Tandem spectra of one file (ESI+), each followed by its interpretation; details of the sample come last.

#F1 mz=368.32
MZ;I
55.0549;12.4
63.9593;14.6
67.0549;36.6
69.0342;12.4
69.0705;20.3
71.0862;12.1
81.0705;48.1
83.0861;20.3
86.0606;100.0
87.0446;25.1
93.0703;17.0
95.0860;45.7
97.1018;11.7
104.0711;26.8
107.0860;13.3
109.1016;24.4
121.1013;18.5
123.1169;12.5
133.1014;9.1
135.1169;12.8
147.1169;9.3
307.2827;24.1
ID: Low-mass fragments fit 123.1169 C9H15+, 109.1016 C8H13+, 107.0860 C8H11+, 104.0711 C4H10NO2+, 97.1018 C7H13+, 95.0860 C7H11+, 93.0703 C7H9+, 87.0446 C4H7O2+, 86.0606 C4H8NO+, 83.0861 C6H11+, 81.0705 C6H9+, 71.0862 C5H11+, 69.0705 C5H9+, 69.0342 C4H5O+, 67.0549 C5H7+, 55.0549 C4H7+. No formula scored well. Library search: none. Eluted at 7.1 min.

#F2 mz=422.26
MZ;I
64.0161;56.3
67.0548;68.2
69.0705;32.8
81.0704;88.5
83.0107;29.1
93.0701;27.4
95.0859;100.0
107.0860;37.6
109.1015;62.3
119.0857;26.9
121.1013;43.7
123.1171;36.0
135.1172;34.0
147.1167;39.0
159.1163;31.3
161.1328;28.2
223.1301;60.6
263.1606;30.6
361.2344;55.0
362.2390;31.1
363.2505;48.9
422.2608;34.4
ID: Low-mass fragments fit 161.1328 C12H17+, 159.1163 C12H15+, 123.1171 C9H15+, 119.0857 C9H11+, 109.1015 C8H13+, 107.0860 C8H11+, 95.0859 C7H11+, 93.0701 C7H9+, 81.0704 C6H9+, 69.0705 C5H9+, 67.0548 C5H7+. No formula scored well. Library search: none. Eluted at 6.1 min.

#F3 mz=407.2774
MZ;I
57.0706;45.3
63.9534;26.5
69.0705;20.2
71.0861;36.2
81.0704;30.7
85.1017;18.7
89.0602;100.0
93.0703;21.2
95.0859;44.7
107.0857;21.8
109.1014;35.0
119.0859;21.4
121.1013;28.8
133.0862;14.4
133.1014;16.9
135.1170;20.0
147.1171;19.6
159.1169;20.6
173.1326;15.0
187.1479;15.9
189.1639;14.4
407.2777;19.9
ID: Low-mass fragments fit 173.1326 C13H17+, 159.1169 C12H15+, 119.0859 C9H11+, 109.1014 C8H13+, 107.0857 C8H11+, 95.0859 C7H11+, 93.0703 C7H9+, 89.0602 C4H9O2+, 85.1017 C6H13+, 81.0704 C6H9+, 71.0861 C5H11+, 69.0705 C5H9+, 57.0706 C4H9+. No formula scored well. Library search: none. Eluted at 6.8 min.

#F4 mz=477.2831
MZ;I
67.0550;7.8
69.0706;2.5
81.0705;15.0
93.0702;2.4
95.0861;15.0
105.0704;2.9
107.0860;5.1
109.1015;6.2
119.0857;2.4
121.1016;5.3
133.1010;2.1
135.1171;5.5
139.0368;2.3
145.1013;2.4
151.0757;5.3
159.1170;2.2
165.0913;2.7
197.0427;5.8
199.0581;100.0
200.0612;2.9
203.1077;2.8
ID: Low-mass fragments fit 109.1015 C8H13+, 107.0860 C8H11+, 95.0861 C7H11+, 81.0705 C6H9+, 67.0550 C5H7+. No formula scored well. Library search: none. Eluted at 6.6 min.

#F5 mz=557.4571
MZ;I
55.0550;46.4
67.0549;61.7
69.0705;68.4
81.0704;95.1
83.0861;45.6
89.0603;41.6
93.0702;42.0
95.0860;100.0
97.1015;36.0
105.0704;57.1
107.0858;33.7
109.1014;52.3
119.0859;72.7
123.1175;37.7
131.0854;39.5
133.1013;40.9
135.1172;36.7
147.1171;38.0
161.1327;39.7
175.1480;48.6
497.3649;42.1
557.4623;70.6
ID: Low-mass fragments fit 161.1327 C12H17+, 131.0854 C10H11+, 123.1175 C9H15+, 119.0859 C9H11+, 109.1014 C8H13+, 107.0858 C8H11+, 105.0704 C8H9+, 97.1015 C7H13+, 95.0860 C7H11+, 93.0702 C7H9+, 89.0603 C4H9O2+, 83.0861 C6H11+, 81.0704 C6H9+, 69.0705 C5H9+, 67.0549 C5H7+, 55.0550 C4H7+. No formula scored well. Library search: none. Eluted at 6.7 min.

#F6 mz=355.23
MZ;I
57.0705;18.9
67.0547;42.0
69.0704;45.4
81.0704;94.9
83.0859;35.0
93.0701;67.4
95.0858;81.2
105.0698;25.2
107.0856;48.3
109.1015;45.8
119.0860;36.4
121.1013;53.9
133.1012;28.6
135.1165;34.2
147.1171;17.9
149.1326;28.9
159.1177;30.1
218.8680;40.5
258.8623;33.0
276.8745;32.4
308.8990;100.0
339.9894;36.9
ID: Low-mass fragments fit 149.1326 C11H17+, 119.0860 C9H11+, 109.1015 C8H13+, 107.0856 C8H11+, 105.0698 C8H9+, 95.0858 C7H11+, 93.0701 C7H9+, 83.0859 C6H11+, 81.0704 C6H9+, 69.0704 C5H9+, 67.0547 C5H7+, 57.0705 C4H9+. No formula scored well. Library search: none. Eluted at 6.4 min.

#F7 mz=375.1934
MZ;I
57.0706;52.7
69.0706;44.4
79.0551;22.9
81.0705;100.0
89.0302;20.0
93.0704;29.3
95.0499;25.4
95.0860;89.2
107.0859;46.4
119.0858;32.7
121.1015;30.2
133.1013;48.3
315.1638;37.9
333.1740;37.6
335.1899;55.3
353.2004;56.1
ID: Low-mass fragments fit 119.0858 C9H11+, 107.0859 C8H11+, 95.0860 C7H11+, 95.0499 C6H7O+, 93.0704 C7H9+, 81.0705 C6H9+, 79.0551 C6H7+, 69.0706 C5H9+, 57.0706 C4H9+. No formula scored well. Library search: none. Eluted at 6.3 min.

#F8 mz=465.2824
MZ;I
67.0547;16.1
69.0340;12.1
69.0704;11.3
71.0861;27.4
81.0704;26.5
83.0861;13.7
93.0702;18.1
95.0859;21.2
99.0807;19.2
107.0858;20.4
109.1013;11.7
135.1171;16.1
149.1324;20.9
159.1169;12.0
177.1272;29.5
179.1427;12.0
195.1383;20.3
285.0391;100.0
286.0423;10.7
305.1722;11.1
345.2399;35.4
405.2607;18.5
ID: Low-mass fragments fit 159.1169 C12H15+, 149.1324 C11H17+, 109.1013 C8H13+, 107.0858 C8H11+, 99.0807 C6H11O+, 95.0859 C7H11+, 93.0702 C7H9+, 83.0861 C6H11+, 81.0704 C6H9+, 71.0861 C5H11+, 69.0704 C5H9+, 69.0340 C4H5O+, 67.0547 C5H7+. No formula scored well. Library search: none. Eluted at 6.2 min.

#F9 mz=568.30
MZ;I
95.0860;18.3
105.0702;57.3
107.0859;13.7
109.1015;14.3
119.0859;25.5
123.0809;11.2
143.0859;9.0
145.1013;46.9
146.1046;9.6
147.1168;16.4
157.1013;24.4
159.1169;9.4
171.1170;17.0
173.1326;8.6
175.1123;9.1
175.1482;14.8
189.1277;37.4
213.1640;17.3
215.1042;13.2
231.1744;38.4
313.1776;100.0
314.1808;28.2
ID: Low-mass fragments fit 173.1326 C13H17+, 171.1170 C13H15+, 159.1169 C12H15+, 157.1013 C12H13+, 145.1013 C11H13+, 143.0859 C11H11+, 123.0809 C8H11O+, 119.0859 C9H11+, 109.1015 C8H13+, 107.0859 C8H11+, 105.0702 C8H9+, 95.0860 C7H11+. No formula scored well. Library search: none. Eluted at 6.8 min.

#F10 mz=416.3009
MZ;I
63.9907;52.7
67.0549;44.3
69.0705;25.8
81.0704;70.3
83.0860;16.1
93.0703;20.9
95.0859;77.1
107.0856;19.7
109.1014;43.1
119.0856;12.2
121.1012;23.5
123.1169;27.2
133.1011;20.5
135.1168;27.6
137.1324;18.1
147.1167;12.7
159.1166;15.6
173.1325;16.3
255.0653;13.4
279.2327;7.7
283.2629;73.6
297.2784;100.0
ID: Low-mass fragments fit 173.1325 C13H17+, 159.1166 C12H15+, 137.1324 C10H17+, 123.1169 C9H15+, 119.0856 C9H11+, 109.1014 C8H13+, 107.0856 C8H11+, 95.0859 C7H11+, 93.0703 C7H9+, 83.0860 C6H11+, 81.0704 C6H9+, 69.0705 C5H9+, 67.0549 C5H7+. No formula scored well. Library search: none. Eluted at 6.2 min.

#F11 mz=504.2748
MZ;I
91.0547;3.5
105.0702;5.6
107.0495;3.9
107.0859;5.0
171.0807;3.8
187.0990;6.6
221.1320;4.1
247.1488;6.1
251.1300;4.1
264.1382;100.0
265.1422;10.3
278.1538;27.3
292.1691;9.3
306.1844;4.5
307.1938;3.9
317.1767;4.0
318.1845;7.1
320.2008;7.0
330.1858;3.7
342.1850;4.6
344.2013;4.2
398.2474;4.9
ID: Low-mass fragments fit 105.0702 C8H9+. No formula scored well. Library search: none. Eluted at 6.4 min.

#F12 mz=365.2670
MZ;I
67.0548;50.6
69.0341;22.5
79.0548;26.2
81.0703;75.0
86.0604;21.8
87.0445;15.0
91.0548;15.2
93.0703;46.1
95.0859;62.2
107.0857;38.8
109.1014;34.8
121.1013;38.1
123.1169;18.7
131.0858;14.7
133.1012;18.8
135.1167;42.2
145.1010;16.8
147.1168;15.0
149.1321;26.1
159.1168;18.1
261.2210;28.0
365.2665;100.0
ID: Low-mass fragments fit 159.1168 C12H15+, 149.1321 C11H17+, 145.1010 C11H13+, 131.0858 C10H11+, 123.1169 C9H15+, 109.1014 C8H13+, 107.0857 C8H11+, 95.0859 C7H11+, 93.0703 C7H9+, 91.0548 C7H7+, 87.0445 C4H7O2+, 86.0604 C4H8NO+, 81.0703 C6H9+, 79.0548 C6H7+, 69.0341 C4H5O+, 67.0548 C5H7+. No formula scored well. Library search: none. Eluted at 6.2 min.

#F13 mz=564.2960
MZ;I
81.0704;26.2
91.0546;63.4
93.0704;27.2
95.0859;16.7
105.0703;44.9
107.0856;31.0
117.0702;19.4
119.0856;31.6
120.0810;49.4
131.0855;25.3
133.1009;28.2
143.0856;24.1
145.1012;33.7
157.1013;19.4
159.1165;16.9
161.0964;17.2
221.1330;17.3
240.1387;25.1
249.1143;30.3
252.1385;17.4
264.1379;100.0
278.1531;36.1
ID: Low-mass fragments fit 159.1165 C12H15+, 157.1013 C12H13+, 145.1012 C11H13+, 143.0856 C11H11+, 131.0855 C10H11+, 120.0810 C8H10N+, 119.0856 C9H11+, 117.0702 C9H9+, 107.0856 C8H11+, 105.0703 C8H9+, 95.0859 C7H11+, 93.0704 C7H9+, 91.0546 C7H7+, 81.0704 C6H9+. No formula scored well. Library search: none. Eluted at 6.3 min.

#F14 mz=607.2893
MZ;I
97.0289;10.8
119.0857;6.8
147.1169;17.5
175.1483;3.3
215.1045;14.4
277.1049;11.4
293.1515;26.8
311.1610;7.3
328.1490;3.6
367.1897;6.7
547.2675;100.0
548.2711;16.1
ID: Low-mass fragments fit 119.0857 C9H11+, 97.0289 C5H5O2+. No formula scored well. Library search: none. Eluted at 6.6 min.

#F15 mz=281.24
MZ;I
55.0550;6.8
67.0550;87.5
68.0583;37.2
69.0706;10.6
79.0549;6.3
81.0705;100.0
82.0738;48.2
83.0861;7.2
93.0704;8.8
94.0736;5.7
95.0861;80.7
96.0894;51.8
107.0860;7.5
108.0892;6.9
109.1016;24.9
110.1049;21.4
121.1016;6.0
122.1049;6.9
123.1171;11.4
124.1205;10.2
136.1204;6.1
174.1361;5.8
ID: Low-mass fragments fit 81.0705 C6H9+, 79.0549 C6H7+, 69.0706 C5H9+, 67.0550 C5H7+, 55.0550 C4H7+. No formula scored well. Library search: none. Eluted at 6.6 min.

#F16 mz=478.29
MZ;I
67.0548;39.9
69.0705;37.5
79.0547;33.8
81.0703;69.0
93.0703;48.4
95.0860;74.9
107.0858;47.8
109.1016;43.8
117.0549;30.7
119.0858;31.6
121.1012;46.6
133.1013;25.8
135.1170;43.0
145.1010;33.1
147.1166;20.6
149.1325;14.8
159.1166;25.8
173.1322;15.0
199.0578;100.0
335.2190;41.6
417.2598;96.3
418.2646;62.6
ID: Low-mass fragments fit 173.1322 C13H17+, 159.1166 C12H15+, 149.1325 C11H17+, 145.1010 C11H13+, 119.0858 C9H11+, 117.0549 C5H9O3+, 109.1016 C8H13+, 107.0858 C8H11+, 95.0860 C7H11+, 93.0703 C7H9+, 81.0703 C6H9+, 79.0547 C6H7+, 69.0705 C5H9+, 67.0548 C5H7+. No formula scored well. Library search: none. Eluted at 6.8 min.

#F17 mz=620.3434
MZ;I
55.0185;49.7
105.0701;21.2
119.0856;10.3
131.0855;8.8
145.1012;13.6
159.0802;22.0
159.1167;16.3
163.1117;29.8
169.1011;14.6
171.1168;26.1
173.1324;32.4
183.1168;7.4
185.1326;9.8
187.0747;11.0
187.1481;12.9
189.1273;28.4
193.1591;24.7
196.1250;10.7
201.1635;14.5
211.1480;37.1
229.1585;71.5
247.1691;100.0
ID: Low-mass fragments fit 173.1324 C13H17+, 171.1168 C13H15+, 169.1011 C13H13+, 159.1167 C12H15+, 145.1012 C11H13+, 131.0855 C10H11+, 119.0856 C9H11+, 105.0701 C8H9+, 55.0185 C3H3O+. No formula scored well. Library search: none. Eluted at 5.9 min.

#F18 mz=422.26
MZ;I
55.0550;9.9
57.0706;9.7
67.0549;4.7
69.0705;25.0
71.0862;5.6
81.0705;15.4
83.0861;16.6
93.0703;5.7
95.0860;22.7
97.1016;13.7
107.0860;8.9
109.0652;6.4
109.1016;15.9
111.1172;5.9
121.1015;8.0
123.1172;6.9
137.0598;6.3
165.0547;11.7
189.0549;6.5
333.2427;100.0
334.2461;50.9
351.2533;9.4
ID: Low-mass fragments fit 123.1172 C9H15+, 111.1172 C8H15+, 109.1016 C8H13+, 109.0652 C7H9O+, 107.0860 C8H11+, 97.1016 C7H13+, 95.0860 C7H11+, 93.0703 C7H9+, 83.0861 C6H11+, 81.0705 C6H9+, 71.0862 C5H11+, 69.0705 C5H9+, 57.0706 C4H9+, 55.0550 C4H7+. No formula scored well. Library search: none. Eluted at 6.8 min.

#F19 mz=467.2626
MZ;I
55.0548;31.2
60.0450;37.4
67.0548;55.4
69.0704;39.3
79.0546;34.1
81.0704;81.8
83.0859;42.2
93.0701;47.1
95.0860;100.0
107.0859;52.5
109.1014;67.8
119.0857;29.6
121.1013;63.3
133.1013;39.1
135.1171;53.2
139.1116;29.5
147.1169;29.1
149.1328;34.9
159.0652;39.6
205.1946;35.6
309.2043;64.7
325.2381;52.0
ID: Low-mass fragments fit 149.1328 C11H17+, 119.0857 C9H11+, 109.1014 C8H13+, 107.0859 C8H11+, 95.0860 C7H11+, 93.0701 C7H9+, 83.0859 C6H11+, 81.0704 C6H9+, 79.0546 C6H7+, 69.0704 C5H9+, 67.0548 C5H7+, 60.0450 C2H6NO+, 55.0548 C4H7+. No formula scored well. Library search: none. Eluted at 6.2 min.

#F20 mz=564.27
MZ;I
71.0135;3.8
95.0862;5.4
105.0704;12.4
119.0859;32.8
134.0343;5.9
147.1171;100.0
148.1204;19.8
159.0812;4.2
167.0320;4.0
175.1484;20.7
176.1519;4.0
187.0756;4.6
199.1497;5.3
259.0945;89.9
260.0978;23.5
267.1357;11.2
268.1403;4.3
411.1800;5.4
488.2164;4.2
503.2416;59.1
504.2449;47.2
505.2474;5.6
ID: Low-mass fragments fit 119.0859 C9H11+, 105.0704 C8H9+, 95.0862 C7H11+. No formula scored well. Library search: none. Eluted at 6.6 min.

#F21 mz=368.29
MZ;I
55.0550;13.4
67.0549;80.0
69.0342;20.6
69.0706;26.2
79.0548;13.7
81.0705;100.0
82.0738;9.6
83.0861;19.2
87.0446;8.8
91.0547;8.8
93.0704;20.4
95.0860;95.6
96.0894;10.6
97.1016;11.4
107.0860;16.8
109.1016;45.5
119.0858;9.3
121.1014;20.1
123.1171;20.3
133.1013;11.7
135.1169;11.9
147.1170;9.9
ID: Low-mass fragments fit 123.1171 C9H15+, 119.0858 C9H11+, 109.1016 C8H13+, 107.0860 C8H11+, 97.1016 C7H13+, 95.0860 C7H11+, 93.0704 C7H9+, 91.0547 C7H7+, 87.0446 C4H7O2+, 83.0861 C6H11+, 81.0705 C6H9+, 79.0548 C6H7+, 69.0706 C5H9+, 69.0342 C4H5O+, 67.0549 C5H7+, 55.0550 C4H7+. No formula scored well. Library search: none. Eluted at 6.7 min.

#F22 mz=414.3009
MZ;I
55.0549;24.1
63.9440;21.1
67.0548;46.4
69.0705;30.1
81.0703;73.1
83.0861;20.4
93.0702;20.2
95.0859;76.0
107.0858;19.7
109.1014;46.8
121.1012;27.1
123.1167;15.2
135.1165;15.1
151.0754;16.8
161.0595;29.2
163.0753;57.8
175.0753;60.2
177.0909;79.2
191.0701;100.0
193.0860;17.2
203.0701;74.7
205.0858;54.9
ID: Low-mass fragments fit 123.1167 C9H15+, 109.1014 C8H13+, 107.0858 C8H11+, 95.0859 C7H11+, 93.0702 C7H9+, 83.0861 C6H11+, 81.0703 C6H9+, 69.0705 C5H9+, 67.0548 C5H7+, 55.0549 C4H7+. No formula scored well. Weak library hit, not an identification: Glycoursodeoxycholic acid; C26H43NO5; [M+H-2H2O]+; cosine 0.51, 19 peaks. Eluted at 6.4 min.

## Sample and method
Species: Euphorbiaceae
Acquired on: Q-Exactive Plus
Preparation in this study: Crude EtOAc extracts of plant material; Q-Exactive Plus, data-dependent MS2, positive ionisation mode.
Setting: New Caledonia
Extract: ethyl acetate
Material: plant crude extract
Method: Q-Exactive Plus, ddMS2, positive mode
Dataset: New Caledonian Euphorbiaceae part1
Accession: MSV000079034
